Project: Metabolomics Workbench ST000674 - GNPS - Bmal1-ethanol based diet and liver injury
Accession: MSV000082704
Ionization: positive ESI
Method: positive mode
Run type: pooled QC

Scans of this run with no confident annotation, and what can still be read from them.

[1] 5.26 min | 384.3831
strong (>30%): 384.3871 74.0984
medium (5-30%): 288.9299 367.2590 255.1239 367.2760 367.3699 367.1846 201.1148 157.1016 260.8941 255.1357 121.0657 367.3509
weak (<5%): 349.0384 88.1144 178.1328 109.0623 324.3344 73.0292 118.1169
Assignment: The ion is C24H50NO2+. A better scan would help confirm this.

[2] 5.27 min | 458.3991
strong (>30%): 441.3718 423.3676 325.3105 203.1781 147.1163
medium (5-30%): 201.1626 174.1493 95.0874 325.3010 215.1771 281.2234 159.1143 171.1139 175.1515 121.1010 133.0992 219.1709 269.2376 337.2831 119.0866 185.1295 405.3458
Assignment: The ion is C30H52NO2+.

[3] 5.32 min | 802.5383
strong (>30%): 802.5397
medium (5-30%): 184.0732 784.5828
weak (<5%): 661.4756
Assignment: Ion C46H77NO8P+, likely [M+H]+ of C46H76NO8P; structure open. Likely class: Glycerophospholipids.
Fragment ions: 802.5397 C46H77NO8P+ (precursor); 661.4756 C43H66O3P+; 184.0732 C5H15NO4P+

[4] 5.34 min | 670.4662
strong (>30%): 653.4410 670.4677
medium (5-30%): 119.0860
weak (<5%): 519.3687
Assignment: Ion C40H64NO7+, likely [M+NH4]+ of C40H60O7; structure open.
Ranked candidates for C40H60O7 [M+NH4]+: CCCCCCCCCCCCCCCCCC(=O)OCC(O)C1OC(c2ccc(C)cc2)OC2COC(c3ccc(C)cc3)OC21, p=0.30; CCCCCCCCCCCCCCCCCC(=O)OCC(O)C1OC(c2ccc(C)c(C)c2)OC2COC(c3ccccc3)OC21 (in silico), p=0.03; CCCCCCCCCCCCCCCC(=O)OCC(O)C1OC(c2ccc(CC)cc2)OC2COC(c3ccc(CC)cc3)OC21 (in silico), p=0.03; not listed, p=0.64
Fragment ions: 670.4677 C40H64NO7+ (precursor); 653.4410 C40H61O7+ (loss of NH3); 519.3687 C31H51O6+; 119.0860 C9H11+

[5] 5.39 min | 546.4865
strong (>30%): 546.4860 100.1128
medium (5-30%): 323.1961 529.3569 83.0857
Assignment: Tentative formulas, best first: C35H64NO3+, score 0.53. If right, neutral C35H63NO3, [M+H]+. Assuming C35H64NO3+: assigned ions: 100.1128 C6H14N+, 83.0857 C6H11+.

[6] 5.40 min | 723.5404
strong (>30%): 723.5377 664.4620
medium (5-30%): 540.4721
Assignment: Tentative composition C39H77N2NaO6P+. A better scan would help confirm this.

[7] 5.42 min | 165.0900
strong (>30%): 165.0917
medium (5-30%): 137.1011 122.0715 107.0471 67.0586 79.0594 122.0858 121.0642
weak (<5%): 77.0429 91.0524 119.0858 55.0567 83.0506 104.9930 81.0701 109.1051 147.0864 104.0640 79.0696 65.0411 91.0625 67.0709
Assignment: Tentative composition C10H13O2+. The call may need more than this one scan.

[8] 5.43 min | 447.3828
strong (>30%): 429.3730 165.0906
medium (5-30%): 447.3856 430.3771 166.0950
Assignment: Tentatively Tocopherylquinone, CC1=C(C)C(=O)C(CCC(C)(O)CCCC(C)CCCC(C)CCCC(C)C)=C(C)C1=O or a related isomer (C29H50O3, [M+H]+). Likely class: Prenol lipids.
Ranked candidates for C29H50O3 [M+H]+: Tocopherylquinone, CC1=C(C)C(=O)C(CCC(C)(O)CCCC(C)CCCC(C)CCCC(C)C)=C(C)C1=O, p=0.56; Cc1c(O)c(C)c2c(c1CO)OC(C)(CCCC(C)CCCC(C)CCCC(C)C)CC2, p=0.08; Cc1c(C)c2c(c(C)c1O)CCC(C)(CCCC(C)CCCC(C)CCCC(C)(C)O)O2, p=0.07; 13-hydroxy-alpha-tocopherol, Cc1c(C)c2c(c(C)c1O)CCC(C)(CCCC(C)CCCC(C)CCCC(C)CO)O2, p=0.03; not listed, p=0.26
Fragment ions: 447.3856 C29H51O3+ (precursor); 429.3730 C29H49O2+ (loss of H2O); 165.0906 C10H13O2+

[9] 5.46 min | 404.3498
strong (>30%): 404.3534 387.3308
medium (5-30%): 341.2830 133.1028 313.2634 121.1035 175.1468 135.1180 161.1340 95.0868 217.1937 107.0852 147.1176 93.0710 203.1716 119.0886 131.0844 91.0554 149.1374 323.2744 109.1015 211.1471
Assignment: By mass alone: 147.1176 C11H15+, 135.1180 C10H15+, 109.1015 C8H13+, 107.0852 C8H11+, 93.0710 C7H9+, 91.0554 C7H7+.

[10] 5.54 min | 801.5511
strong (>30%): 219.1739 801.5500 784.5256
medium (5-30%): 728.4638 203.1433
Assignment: Tentatively Irganox 3114, CC(C)(C)c1cc(Cn2c(=O)n(Cc3cc(C(C)(C)C)c(O)c(C(C)(C)C)c3)c(=O)n(Cc3cc(C(C)(C)C)c(O)c(C(C)(C)C)c3)c2=O)cc(C(C)(C)C)c1O (C48H69N3O6, [M+NH4]+). Likely class: Benzene and substituted derivatives.
Ranked candidates for C48H69N3O6 [M+NH4]+: Irganox 3114, CC(C)(C)c1cc(Cn2c(=O)n(Cc3cc(C(C)(C)C)c(O)c(C(C)(C)C)c3)c(=O)n(Cc3cc(C(C)(C)C)c(O)c(C(C)(C)C)c3)c2=O)cc(C(C)(C)C)c1O, p=0.66; not listed, p=0.34
Fragment ions: 801.5500 C48H73N4O6+ (precursor); 784.5256 C48H70N3O6+ (loss of NH3); 728.4638 C44H62N3O6+ (loss of C4H11N); 219.1739 C15H23O+; 203.1433 C14H19O+

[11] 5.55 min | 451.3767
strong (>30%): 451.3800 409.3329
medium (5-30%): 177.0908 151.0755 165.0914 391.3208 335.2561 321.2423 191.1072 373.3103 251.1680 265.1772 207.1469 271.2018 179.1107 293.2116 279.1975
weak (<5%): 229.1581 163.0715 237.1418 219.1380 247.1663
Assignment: Losses from the precursor: C3H6 to 409.3329. Tentative formulas, best first: C28H51O4+, score 0.68. If right, neutral C28H50O4, [M+H]+. Assuming C28H51O4+: peaks explained: 409.3329 C25H45O4+, 391.3208 C25H43O3+, 373.3103 C25H41O2+, 335.2561 C21H35O3+, 321.2423 C20H33O3+, 293.2116 C18H29O3+, 279.1975 C17H27O3+, 229.1581 C16H21O+, 219.1380 C14H19O2+, 191.1072 C12H15O2+, 177.0908 C11H13O2+, 165.0914 C10H13O2+, 151.0755 C9H11O2+.

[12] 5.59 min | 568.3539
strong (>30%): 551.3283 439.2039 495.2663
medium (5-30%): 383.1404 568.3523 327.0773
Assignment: Ion C34H51NO4P+, likely [M+NH4]+ of C34H47O4P; structure open.
Ranked candidates for C34H47O4P [M+NH4]+: bis(2,4-ditert-butylphenyl) phenyl phosphate, CC(C)(C)c1ccc(OP(=O)(Oc2ccccc2)Oc2ccc(C(C)(C)C)cc2C(C)(C)C)c(C(C)(C)C)c1, p=0.22; CC(C)(C)c1ccc(OP(=O)(Oc2ccc(C(C)(C)C)cc2)Oc2ccc(C(C)(C)C)cc2C(C)(C)C)cc1 (in silico), p=0.12; not listed, p=0.66
Fragment ions: 568.3523 C34H51NO4P+ (precursor); 551.3283 C34H48O4P+ (loss of NH3); 495.2663 C30H40O4P+ (loss of C4H11N); 439.2039 C26H32O4P+; 383.1404 C22H24O4P+; 327.0773 C18H16O4P+

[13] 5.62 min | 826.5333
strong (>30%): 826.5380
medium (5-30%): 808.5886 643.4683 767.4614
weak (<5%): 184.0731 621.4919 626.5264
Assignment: The ion is C46H78NNaO8P+. Likely class: Glycerophospholipids.
Fragment ions: 826.5380 C46H78NNaO8P+ (precursor); 767.4614 C43H69NaO8P+ (loss of C3H9N)

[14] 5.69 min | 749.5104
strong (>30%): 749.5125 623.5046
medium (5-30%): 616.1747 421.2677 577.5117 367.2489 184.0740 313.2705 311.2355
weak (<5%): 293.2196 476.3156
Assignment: Ion C43H74O8P+, likely [M+H]+ of C43H73O8P; structure open. Likely class: Glycerophospholipids.
Ranked candidates for C43H73O8P [M+H]+: CCC=CCC=CCC=CCC=CCCCCCCC(=O)OC(COC(=O)CCCCCCCC=CCC=CCCCCC)COP(=O)(O)OCC, p=0.14; CCC=CCC=CCC=CCCCCCC(=O)OCC(COP(=O)(O)OCC)OC(=O)CCCCCCCCC=CCC=CCC=CCCCCC, p=0.11; CCC=CCC=CCC=CCCCCCCCCCC(=O)OC(COC(=O)CCCCCCCC=CCC=CCC=CCC)COP(=O)(O)OCC, p=0.09; CCC=CCC=CCC=CCC=CCC=CCCCCCC(=O)OC(COC(=O)CCCCCCCC=CCCCCCC)COP(=O)(O)OCC, p=0.07; CCC=CCC=CCC=CCC=CCC=CCC=CCCC(=O)OC(COC(=O)CCCCCCCCCCCCCCC)COP(=O)(O)OCC, p=0.07; not listed, p=0.52
Fragment ions: 749.5125 C43H74O8P+ (precursor); 367.2489 C21H35O5+

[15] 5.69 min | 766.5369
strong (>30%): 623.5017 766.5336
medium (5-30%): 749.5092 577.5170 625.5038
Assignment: Tentative composition C43H77NO8P+.
Fragment ions: 766.5336 C43H77NO8P+ (precursor); 749.5092 C43H74O8P+ (loss of NH3); 577.5170 C37H69O4+

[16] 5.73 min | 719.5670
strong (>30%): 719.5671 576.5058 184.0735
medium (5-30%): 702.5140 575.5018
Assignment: Tentative formulas, best first: C39H80N2O7P+, score 0.45.

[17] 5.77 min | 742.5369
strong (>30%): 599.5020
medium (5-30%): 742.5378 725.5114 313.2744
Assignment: Tentatively CCCCCC=CCC=CCC=CCC=CCCCC(=O)OC(COC(=O)CCCCCCCCCCCCCCC)COP(=O)(O)OCC or a related isomer (C41H73O8P, [M+NH4]+). Likely class: Glycerophospholipids.
Ranked candidates for C41H73O8P [M+NH4]+: CCCCCC=CCC=CCC=CCC=CCCCC(=O)OC(COC(=O)CCCCCCCCCCCCCCC)COP(=O)(O)OCC, p=0.52; CCCCCC=CCC=CCC=CCC=CCCCC(=O)OCC(COP(=O)(O)OCC)OC(=O)CCCCCCCCCCCCCCC (in silico), p=0.03; not listed, p=0.45
Fragment ions: 742.5378 C41H77NO8P+ (precursor); 725.5114 C41H74O8P+ (loss of NH3); 599.5020 C39H67O4+; 313.2744 C19H37O3+

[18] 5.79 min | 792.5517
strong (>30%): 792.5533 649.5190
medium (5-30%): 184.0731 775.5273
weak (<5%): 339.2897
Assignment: Tentative composition C45H79NO8P+.
Fragment ions: 792.5533 C45H79NO8P+ (precursor); 775.5273 C45H76O8P+ (loss of NH3); 339.2897 C21H39O3+; 184.0731 C5H15NO4P+

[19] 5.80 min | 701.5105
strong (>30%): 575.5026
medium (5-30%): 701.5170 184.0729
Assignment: Tentatively 1-palmitoyl-2-linoleoyl-glycero-3-phosphoethanol, CCCCCC=CCC=CCCCCCCCC(=O)OC(COC(=O)CCCCCCCCCCCCCCC)COP(=O)(O)OCC or a related isomer (C39H73O8P, [M+H]+). Likely class: Glycerophospholipids.
Ranked candidates for C39H73O8P [M+H]+: 1-palmitoyl-2-linoleoyl-glycero-3-phosphoethanol, CCCCCC=CCC=CCCCCCCCC(=O)OC(COC(=O)CCCCCCCCCCCCCCC)COP(=O)(O)OCC, p=0.08; CCCCCCCC=CCCCCCCCC(=O)OCC(COP(=O)(O)OCC)OC(=O)CCCCCCCC=CCCCCCCC, p=0.04; CCCCC=CCCCCCCCC(=O)OCC(COP(=O)(O)OCC)OC(=O)CCCCCCCCCC=CCCCCCCCC, p=0.03; not listed, p=0.85
Fragment ions: 701.5170 C39H74O8P+ (precursor); 575.5026 C37H67O4+

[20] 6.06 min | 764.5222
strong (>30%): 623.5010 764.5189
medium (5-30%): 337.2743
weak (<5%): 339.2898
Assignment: The ion is C43H75NO8P+.

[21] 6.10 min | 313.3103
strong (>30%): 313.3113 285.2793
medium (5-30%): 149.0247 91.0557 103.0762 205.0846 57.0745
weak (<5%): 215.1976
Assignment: Tentative composition C20H41O2+.
Ranked candidates for C20H40O2 [M+H]+: ethyl stearate, CCCCCCCCCCCCCCCCCC(=O)OCC, p=0.43; not listed, p=0.57
Fragment ions: 313.3113 C20H41O2+ (precursor); 285.2793 C18H37O2+ (loss of C2H4); 103.0762 C5H11O2+

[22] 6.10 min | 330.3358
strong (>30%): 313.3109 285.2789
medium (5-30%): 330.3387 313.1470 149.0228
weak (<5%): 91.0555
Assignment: A weak lead: FA 18:0 ethyl ester, C20H40O2, [M+NH4]+.
Fragment ions: 330.3387 C20H44NO2+ (precursor); 313.3109 C20H41O2+ (loss of NH3); 285.2789 C18H37O2+ (loss of C2H7N)
